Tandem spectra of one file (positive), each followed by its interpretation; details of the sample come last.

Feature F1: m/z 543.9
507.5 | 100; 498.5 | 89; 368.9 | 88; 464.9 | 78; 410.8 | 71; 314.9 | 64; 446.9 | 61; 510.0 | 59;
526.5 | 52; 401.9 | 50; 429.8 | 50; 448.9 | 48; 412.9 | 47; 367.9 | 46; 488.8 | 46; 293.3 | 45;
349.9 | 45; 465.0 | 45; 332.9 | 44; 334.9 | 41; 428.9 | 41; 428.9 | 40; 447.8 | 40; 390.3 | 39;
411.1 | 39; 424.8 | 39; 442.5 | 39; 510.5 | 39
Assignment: Reads as inorganic or metal-containing ion. (p = 0.65). Observed at 10.6 min.

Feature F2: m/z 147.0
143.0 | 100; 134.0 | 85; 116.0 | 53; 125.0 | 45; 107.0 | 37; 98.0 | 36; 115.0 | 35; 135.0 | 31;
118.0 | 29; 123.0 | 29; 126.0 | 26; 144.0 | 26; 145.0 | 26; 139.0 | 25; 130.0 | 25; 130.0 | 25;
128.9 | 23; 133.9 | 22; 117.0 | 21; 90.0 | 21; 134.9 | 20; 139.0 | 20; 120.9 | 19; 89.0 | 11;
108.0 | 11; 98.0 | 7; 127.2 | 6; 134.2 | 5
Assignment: Reads as inorganic or metal-containing ion. (p = 0.65). Observed at 10.6 min.

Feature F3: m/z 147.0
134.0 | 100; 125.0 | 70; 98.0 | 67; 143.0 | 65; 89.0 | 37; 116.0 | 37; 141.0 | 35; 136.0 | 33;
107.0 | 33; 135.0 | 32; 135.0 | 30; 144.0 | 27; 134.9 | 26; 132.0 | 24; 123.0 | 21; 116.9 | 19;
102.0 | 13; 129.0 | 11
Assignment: Reads as inorganic or metal-containing ion. (p = 0.65). Observed at 10.8 min.

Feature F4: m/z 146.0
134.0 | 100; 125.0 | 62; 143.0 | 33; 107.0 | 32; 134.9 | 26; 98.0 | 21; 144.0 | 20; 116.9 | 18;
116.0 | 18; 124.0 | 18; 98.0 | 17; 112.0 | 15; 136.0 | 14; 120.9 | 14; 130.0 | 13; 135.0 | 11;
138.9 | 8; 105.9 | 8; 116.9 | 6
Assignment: Reads as inorganic or metal-containing ion. (p = 0.65). Observed at 11.1 min.

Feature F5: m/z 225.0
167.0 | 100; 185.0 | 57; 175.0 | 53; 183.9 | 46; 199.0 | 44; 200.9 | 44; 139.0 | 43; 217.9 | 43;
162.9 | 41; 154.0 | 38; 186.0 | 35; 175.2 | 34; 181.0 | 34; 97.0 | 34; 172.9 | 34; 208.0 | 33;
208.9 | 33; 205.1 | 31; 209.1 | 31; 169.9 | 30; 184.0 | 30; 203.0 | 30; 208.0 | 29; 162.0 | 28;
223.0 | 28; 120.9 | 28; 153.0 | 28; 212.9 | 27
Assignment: Reads as inorganic or metal-containing ion. (p = 0.65). Observed at 11.3 min.

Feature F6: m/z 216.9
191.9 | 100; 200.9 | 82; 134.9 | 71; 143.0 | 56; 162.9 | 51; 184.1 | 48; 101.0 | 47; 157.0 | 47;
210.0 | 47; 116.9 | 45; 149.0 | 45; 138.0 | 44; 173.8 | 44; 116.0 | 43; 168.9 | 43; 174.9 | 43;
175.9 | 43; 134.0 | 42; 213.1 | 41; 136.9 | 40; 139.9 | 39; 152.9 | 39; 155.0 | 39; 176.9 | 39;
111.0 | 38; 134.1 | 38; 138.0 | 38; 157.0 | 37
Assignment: Reads as inorganic or metal-containing ion. (p = 0.65). Observed at 11.6 min.

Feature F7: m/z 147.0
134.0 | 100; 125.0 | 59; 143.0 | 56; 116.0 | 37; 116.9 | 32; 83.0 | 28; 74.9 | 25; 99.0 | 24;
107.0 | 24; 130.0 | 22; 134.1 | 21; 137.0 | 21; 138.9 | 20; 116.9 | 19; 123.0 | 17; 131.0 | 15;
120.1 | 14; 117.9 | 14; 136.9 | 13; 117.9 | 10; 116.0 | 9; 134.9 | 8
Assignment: Reads as inorganic or metal-containing ion. (p = 0.65). Observed at 11.8 min.

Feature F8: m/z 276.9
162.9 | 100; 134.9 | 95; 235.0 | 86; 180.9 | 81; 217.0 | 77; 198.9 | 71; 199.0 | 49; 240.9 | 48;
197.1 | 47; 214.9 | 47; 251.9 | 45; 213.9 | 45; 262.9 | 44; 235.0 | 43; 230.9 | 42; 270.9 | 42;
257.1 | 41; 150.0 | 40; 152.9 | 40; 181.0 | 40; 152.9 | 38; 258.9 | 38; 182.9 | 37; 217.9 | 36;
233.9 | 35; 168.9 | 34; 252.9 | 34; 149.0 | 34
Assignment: Reads as inorganic or metal-containing ion. (p = 0.65). Observed at 11.8 min.

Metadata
Species: Mus musculus
Mass spectrometer: maXis
Study design: Mass spectrometry of mouse samples from a maternal immune stimulation model of autism. Samples cover feces, intestine, cecum, brain and serum, plus plant feed and control runs.
This injection: material: serum
Project: Autism MIA mouse model 20140808
Accession: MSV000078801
